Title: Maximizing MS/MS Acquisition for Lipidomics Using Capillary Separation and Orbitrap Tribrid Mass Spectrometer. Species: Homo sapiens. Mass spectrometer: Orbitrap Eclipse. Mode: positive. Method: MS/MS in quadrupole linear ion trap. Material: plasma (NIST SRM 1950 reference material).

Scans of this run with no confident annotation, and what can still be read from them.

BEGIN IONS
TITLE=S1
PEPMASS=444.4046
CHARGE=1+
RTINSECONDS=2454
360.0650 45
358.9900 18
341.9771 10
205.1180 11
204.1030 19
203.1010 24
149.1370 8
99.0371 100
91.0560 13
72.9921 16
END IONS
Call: Ion formula probably C26H54NO4+. Some main peaks are unassigned, so the spectrum may be mixed.

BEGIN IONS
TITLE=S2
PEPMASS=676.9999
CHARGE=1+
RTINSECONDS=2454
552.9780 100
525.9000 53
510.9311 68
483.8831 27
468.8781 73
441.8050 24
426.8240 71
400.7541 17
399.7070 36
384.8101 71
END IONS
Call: Likely inorganic or metal-containing ion.

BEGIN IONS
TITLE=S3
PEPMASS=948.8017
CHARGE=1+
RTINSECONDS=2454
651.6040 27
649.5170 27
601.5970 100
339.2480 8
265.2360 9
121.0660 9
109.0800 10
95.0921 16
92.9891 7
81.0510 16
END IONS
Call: Peaks explained: 651.6040 C45H79O2+, 649.5170 C43H69O4+. Composition C61H106NO6+; not identified further.

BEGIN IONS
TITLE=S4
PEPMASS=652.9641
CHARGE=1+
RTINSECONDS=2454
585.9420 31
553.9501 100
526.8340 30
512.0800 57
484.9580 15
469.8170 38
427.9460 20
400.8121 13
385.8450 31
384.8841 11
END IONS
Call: Likely inorganic or metal-containing ion.

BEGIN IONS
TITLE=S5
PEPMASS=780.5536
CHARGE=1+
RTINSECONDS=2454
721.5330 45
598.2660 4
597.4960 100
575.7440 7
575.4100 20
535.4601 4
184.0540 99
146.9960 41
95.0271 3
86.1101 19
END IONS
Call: Ion formula probably C44H79NO8P+. Some main peaks are unassigned, so the spectrum may be mixed.

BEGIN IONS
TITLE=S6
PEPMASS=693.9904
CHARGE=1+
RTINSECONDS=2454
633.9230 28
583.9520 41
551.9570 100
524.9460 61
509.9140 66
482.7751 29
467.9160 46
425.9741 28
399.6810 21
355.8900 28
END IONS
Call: Likely inorganic or metal-containing ion.

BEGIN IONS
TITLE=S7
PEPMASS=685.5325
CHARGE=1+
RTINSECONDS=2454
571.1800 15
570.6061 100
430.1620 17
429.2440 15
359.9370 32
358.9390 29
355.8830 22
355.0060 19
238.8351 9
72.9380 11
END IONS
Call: Ion formula probably C45H74KO2+. This ion alone may not settle the call. Some main peaks are unassigned, so the spectrum may be mixed.

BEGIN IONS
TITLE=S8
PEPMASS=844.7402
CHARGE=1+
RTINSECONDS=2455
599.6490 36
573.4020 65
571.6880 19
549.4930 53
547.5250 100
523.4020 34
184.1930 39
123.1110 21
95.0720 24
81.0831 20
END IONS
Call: Ion formula probably C53H98NO6+.

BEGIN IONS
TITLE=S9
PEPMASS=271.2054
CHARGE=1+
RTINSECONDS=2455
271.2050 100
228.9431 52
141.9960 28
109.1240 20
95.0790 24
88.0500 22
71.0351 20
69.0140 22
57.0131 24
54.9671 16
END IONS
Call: Not annotated.

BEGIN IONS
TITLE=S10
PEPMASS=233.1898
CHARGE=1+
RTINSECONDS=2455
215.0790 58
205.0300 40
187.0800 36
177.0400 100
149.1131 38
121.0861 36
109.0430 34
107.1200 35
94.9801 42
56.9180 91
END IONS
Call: Unassigned.

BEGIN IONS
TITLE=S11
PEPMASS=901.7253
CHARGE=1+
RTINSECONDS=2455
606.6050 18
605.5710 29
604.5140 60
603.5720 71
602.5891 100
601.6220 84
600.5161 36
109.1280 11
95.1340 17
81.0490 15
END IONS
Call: Ion formula probably C57H98NaO6+.

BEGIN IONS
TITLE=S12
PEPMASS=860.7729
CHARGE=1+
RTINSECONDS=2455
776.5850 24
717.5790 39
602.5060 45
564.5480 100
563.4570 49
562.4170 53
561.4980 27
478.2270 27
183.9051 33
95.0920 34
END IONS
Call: Ion formula probably C54H102NO6+. This scan alone may not settle the call. Some main peaks are unassigned, so the spectrum may be mixed.

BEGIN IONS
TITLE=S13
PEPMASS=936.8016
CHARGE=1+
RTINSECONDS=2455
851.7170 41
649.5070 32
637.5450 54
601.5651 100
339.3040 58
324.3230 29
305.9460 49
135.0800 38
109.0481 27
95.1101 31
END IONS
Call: Peaks explained: 339.3040 C25H39+, 135.0800 C9H11O+. Composition C60H106NO6+; not identified further.

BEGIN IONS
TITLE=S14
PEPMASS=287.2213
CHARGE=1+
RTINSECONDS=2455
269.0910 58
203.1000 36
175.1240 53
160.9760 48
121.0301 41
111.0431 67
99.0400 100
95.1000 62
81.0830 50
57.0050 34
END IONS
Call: Ion formula probably C16H31O4+. Some main peaks are unassigned, so the spectrum may be mixed.

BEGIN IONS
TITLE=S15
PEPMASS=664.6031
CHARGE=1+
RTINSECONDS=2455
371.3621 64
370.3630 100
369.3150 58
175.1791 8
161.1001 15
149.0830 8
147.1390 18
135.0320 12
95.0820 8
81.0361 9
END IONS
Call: Ion formula probably C45H78NO2+. This scan alone may not settle the call.

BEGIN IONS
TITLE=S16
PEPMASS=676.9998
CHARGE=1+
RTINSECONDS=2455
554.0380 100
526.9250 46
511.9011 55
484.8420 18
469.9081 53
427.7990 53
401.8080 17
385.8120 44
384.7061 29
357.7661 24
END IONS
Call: Likely inorganic or metal-containing ion.

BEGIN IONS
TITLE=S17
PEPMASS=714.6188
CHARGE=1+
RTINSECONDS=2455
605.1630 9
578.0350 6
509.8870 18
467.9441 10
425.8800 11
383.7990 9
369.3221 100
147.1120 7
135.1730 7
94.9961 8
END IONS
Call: Composition C49H80NO2+; not identified further. This scan alone may not settle the call. Some main peaks are unassigned, so the spectrum may be mixed.

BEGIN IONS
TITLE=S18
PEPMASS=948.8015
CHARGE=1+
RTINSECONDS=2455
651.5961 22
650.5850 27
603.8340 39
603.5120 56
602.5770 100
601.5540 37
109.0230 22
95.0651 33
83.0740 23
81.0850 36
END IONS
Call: Fragments: 650.5850 C44H76NO2+, 603.5120 C42H67O2+, 601.5540 C40H73O3+. Composition C61H106NO6+; not identified further.

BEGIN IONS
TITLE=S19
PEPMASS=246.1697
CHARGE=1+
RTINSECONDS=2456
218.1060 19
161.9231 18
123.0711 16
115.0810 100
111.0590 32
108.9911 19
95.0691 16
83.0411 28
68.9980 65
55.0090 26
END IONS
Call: Ion formula probably C12H24NO4+. Some main peaks are unassigned, so the spectrum may be mixed.

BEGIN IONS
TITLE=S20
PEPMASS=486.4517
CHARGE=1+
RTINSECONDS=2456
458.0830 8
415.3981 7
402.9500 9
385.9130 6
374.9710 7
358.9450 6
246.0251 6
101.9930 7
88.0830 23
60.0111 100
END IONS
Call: Ion formula probably C29H60NO4+. Some main peaks are unassigned, so the spectrum may be mixed.

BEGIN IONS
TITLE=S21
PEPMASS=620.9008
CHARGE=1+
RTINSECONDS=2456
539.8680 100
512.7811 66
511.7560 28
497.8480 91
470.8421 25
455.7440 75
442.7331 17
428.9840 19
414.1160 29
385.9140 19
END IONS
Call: Likely inorganic or metal-containing ion.

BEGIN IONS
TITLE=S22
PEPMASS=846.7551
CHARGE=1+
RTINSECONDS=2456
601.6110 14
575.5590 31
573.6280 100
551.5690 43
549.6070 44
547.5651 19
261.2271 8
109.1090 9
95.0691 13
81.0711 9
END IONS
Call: Ion formula probably C53H100NO6+.

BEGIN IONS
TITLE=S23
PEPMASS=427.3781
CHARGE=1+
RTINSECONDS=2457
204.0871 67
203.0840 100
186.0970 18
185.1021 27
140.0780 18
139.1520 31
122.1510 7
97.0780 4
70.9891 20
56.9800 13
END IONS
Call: Ion formula probably C26H51O4+. Some main peaks are unassigned, so the spectrum may be mixed.

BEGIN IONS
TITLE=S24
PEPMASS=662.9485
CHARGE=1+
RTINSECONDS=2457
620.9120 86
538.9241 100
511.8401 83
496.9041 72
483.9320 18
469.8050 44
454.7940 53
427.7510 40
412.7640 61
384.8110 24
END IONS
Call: Likely inorganic or metal-containing ion.

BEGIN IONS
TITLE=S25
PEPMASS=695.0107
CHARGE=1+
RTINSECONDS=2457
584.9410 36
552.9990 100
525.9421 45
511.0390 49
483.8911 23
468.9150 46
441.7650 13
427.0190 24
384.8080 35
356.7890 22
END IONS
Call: Likely inorganic or metal-containing ion.

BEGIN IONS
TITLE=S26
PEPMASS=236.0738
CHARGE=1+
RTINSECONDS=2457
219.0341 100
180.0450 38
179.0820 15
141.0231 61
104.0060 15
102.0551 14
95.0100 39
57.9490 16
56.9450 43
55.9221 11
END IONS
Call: C12H14NO2S+; most likely C12H13NO2S as [M+H]+. No structure assigned.

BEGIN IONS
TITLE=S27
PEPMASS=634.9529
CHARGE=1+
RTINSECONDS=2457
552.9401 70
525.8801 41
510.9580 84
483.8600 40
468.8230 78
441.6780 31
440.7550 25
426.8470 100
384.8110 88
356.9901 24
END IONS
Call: Likely inorganic or metal-containing ion.

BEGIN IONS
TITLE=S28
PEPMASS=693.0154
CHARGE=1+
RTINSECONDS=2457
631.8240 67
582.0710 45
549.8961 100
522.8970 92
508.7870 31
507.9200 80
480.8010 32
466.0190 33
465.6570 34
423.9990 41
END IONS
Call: Likely inorganic or metal-containing ion.

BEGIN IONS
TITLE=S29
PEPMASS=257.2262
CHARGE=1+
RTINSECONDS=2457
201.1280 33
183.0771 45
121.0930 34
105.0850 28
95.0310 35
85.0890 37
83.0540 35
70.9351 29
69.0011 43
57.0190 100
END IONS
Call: Not annotated.

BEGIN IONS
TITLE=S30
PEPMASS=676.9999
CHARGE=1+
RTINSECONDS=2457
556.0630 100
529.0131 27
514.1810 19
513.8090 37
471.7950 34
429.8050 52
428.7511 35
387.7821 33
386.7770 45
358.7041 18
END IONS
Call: Likely inorganic or metal-containing ion.
